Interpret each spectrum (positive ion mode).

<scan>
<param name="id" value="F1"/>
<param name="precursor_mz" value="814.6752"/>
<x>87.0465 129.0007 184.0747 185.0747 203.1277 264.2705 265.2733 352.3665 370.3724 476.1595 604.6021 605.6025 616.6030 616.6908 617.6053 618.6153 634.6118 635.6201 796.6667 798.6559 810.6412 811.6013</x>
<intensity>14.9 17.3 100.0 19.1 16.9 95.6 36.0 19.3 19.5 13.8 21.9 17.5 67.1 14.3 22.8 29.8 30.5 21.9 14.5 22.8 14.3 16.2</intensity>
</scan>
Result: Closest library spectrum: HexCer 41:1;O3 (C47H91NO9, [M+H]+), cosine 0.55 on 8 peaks; too weak to name it. Precursor loses H2O to 796.6667, C6H12O6 to 634.6118. It comes off at 10.5 min.

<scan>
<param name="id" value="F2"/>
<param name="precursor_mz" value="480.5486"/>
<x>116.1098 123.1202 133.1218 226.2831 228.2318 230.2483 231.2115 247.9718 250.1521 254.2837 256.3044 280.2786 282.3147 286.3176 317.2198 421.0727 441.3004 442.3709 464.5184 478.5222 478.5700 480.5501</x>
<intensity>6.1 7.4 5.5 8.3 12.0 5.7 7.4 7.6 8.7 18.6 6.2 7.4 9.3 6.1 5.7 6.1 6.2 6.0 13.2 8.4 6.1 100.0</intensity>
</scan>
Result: Tentative composition C33H70N+. A better scan would help confirm this. It comes off at 10.3 min.

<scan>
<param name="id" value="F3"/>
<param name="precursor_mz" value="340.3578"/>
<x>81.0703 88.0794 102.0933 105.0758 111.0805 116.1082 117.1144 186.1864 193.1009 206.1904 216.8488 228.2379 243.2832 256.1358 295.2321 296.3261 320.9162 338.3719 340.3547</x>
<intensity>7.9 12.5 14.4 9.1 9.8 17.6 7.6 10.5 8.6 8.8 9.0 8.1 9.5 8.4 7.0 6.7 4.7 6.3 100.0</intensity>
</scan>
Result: Ion C22H46NO+, likely [M+H]+ of C22H45NO; structure open. It comes off at 10.7 min.

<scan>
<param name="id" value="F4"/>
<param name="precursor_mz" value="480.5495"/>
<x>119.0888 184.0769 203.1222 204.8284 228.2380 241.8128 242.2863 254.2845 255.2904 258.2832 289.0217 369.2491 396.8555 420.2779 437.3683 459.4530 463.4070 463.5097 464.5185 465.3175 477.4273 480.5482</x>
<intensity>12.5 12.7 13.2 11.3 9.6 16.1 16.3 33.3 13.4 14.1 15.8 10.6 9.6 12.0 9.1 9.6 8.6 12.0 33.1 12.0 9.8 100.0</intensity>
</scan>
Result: Ranked ion formulas (unconfirmed): C33H70N+, score 0.16. It comes off at 9.5 min.

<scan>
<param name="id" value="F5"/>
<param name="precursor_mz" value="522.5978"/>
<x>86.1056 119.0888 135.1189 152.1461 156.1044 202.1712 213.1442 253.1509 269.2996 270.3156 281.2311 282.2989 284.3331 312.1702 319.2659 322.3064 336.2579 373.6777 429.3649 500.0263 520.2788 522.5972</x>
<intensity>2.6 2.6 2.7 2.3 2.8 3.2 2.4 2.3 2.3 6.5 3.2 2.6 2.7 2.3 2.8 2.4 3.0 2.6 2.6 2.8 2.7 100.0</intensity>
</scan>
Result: Tentative composition C36H76N+. It comes off at 9.3 min.

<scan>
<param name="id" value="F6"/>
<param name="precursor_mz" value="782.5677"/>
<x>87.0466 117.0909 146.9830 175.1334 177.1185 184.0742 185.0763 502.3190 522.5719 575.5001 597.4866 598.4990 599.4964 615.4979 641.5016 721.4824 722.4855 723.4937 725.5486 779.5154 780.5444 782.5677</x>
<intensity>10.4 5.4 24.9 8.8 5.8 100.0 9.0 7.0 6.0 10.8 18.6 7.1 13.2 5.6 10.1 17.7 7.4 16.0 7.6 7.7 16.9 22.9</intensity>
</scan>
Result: Tentative composition C44H81NO8P+. Likely class: Glycerophospholipids. Estimated probability 0.70. It comes off at 10.8 min.
Annotated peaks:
- 117.0909 C6H13O2+
- 146.9830 C4H4O4P+
- 175.1334 C9H19O3+
- 615.4979 C39H67O5+
- 723.4937 C41H72O8P+ loss of C3H9N
- 725.5486 C42H78O7P+ loss of C2H3NO
- 782.5677 C44H81NO8P+ precursor

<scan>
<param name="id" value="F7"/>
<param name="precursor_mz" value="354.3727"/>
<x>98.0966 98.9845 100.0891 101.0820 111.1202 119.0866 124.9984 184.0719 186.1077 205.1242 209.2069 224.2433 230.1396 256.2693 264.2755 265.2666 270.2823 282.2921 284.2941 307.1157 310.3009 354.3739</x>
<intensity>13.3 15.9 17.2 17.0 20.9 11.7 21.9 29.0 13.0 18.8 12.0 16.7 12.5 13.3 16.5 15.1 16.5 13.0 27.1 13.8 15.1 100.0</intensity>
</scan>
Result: By mass alone: 119.0866 C9H11+, 98.0966 C6H12N+. It comes off at 10.2 min.

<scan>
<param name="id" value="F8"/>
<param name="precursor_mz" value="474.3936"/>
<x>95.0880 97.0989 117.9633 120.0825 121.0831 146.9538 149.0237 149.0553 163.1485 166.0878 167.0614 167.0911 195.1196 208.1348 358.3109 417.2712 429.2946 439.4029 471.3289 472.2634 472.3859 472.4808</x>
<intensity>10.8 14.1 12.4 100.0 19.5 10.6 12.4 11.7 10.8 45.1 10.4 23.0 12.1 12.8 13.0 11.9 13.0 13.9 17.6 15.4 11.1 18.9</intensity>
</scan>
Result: Ion C30H52NO3+, likely [M+H]+ of C30H51NO3; structure open. Some main peaks are unassigned, so the spectrum may be mixed. It comes off at 10.4 min.

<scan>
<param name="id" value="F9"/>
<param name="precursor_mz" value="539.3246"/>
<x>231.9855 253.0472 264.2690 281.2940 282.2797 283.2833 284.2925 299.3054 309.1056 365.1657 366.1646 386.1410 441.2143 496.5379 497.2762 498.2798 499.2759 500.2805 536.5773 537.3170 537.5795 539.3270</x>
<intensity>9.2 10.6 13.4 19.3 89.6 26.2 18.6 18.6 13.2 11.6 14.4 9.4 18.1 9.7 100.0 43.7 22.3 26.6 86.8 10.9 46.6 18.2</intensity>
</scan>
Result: Tentative composition C31H49NaO4P+. This ion alone may not settle the call. Some main peaks are unassigned, so the spectrum may be mixed. It comes off at 10.4 min.

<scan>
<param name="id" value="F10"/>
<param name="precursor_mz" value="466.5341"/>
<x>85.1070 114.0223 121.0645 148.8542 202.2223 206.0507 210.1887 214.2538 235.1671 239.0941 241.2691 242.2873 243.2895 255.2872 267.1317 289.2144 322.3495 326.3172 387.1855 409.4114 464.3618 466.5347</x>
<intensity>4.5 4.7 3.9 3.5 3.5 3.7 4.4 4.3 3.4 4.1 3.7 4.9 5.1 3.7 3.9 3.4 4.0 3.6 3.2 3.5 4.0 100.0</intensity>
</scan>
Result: Tentative composition C32H68N+. It comes off at 10.5 min.

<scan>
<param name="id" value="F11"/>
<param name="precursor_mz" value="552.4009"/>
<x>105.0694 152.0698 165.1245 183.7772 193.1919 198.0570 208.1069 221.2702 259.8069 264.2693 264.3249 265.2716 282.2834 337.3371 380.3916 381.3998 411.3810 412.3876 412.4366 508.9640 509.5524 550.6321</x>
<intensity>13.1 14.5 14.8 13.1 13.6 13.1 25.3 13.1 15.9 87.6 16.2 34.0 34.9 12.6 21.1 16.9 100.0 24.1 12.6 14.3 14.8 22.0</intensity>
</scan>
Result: Tentative composition C28H59NO7P+. It comes off at 9.3 min.

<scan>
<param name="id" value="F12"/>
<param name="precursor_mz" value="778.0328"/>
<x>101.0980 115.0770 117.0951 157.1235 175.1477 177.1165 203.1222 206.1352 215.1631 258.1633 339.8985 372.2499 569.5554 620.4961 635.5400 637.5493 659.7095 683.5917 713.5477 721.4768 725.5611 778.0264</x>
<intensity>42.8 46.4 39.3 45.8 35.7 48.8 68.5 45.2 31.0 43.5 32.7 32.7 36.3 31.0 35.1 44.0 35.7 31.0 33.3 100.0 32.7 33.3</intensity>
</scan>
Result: By mass alone: 157.1235 C9H17O2+. It comes off at 11.1 min.

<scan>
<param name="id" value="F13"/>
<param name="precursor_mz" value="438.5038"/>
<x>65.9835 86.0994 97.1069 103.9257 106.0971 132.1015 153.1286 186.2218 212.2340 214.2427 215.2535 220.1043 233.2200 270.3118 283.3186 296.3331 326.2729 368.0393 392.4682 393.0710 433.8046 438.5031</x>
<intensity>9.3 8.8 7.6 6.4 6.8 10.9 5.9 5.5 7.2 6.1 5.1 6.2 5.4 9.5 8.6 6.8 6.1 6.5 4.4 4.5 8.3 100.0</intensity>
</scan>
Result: Tentative composition C30H64N+. It comes off at 10.6 min.

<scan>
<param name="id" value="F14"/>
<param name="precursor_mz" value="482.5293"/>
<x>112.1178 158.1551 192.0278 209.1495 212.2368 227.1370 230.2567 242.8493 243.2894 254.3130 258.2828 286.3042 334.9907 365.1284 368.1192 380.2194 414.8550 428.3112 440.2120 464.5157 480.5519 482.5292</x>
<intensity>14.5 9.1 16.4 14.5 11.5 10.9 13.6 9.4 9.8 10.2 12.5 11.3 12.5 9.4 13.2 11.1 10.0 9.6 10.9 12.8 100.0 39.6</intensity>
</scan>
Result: Precursor loses H2O to 464.5157. By mass alone: 158.1551 C9H20NO+. It comes off at 9.6 min.

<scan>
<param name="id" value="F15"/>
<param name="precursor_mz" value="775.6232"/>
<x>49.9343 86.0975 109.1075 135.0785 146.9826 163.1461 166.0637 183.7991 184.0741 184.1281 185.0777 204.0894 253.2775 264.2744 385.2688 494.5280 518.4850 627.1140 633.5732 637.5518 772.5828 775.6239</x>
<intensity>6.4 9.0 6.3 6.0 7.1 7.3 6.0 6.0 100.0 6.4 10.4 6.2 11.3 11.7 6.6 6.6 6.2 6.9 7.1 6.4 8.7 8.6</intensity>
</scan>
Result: By mass alone: 86.0975 C5H12N+. It comes off at 9.0 min.

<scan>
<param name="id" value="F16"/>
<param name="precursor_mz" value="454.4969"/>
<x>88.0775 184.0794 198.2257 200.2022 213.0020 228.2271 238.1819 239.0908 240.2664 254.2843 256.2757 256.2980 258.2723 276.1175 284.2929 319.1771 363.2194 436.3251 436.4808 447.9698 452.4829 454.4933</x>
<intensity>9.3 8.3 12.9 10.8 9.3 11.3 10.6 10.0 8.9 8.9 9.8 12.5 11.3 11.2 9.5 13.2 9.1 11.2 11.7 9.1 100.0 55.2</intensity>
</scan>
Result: Ranked ion formulas (unconfirmed): C30H64NO+, score 0.27. It comes off at 11.3 min.

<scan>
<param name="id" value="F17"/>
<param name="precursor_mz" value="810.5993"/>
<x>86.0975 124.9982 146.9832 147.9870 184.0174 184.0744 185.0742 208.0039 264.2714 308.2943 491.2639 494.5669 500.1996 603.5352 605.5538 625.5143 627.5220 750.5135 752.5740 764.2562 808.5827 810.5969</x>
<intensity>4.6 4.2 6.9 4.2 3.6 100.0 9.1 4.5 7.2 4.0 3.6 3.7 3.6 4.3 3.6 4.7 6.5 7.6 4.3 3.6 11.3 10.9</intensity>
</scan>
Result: Ion C46H85NO8P+, likely [M+H]+ of C46H84NO8P; structure open. Likely class: Glycerophospholipids. Estimated probability 0.92. It comes off at 9.7 min.
Annotated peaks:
- 86.0975 C5H12N+
- 146.9832 C4H4O4P+
- 308.2943 C20H38NO+
- 603.5352 C39H71O4+
- 810.5969 C46H85NO8P+ precursor

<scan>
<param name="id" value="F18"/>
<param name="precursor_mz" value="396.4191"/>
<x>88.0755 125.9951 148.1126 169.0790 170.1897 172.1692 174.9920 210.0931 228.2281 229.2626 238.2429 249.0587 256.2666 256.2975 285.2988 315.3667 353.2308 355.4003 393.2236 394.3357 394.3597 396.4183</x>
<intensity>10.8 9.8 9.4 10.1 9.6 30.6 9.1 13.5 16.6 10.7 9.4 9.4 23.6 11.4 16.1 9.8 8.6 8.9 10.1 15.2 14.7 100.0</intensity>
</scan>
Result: Tentative composition C26H54NO+. A better scan would help confirm this. It comes off at 11.3 min.

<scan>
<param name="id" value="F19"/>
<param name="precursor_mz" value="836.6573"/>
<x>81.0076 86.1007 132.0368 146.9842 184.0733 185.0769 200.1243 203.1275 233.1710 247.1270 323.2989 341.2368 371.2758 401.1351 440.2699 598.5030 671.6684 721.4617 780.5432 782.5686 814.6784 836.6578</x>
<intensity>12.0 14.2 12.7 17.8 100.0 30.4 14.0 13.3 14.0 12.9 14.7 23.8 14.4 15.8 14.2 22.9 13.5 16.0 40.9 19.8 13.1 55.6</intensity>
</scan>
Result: Tentative composition C49H91NO7P+. A better scan would help confirm this. It comes off at 10.1 min.

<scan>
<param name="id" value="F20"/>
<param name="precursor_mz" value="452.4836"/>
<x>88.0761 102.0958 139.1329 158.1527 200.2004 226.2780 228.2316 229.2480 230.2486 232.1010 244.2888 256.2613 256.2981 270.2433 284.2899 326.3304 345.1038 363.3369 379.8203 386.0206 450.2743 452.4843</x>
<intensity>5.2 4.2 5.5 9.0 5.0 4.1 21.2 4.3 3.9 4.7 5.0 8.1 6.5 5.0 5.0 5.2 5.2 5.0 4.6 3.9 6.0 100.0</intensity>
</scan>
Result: Tentative composition C30H62NO+. It comes off at 10.8 min.

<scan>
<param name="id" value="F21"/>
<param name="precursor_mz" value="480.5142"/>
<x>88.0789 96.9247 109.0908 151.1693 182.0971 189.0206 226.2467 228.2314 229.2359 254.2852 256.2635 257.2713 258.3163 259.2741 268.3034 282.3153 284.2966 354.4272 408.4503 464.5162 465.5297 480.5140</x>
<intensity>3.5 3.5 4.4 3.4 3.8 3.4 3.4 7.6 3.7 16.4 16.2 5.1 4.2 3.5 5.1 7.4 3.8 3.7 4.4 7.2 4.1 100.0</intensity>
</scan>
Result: Tentative composition C32H66NO+. It comes off at 11.2 min.

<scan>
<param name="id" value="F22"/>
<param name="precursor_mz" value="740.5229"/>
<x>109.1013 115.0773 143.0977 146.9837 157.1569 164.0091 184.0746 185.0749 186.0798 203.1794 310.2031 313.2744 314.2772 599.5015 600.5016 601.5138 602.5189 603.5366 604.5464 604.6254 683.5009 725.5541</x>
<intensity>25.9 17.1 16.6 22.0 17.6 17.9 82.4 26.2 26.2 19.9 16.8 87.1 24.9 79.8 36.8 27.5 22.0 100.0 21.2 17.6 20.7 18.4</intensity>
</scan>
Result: Tentative composition C41H75NO8P+. Likely class: Glycerophospholipids. Estimated probability 0.89. It comes off at 9.9 min.
Annotated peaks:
- 109.1013 C8H13+
- 146.9837 C4H4O4P+
- 203.1794 C15H23+
- 310.2031 C17H28NO4+
- 313.2744 C19H37O3+
- 599.5015 C39H67O4+
- 600.5016 C38H66NO4+
- 603.5366 C39H71O4+
- 683.5009 C39H72O7P+ loss of C2H3NO

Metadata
Source given for the study: Homo sapiens
Instrument: maXis
Preparation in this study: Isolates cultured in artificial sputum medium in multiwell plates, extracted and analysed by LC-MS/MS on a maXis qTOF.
Material: culture
Medium: artificial sputum medium
Dataset: CF Strains ASM Media
Tags: Cystic Fibrosis, isolates, pathogen
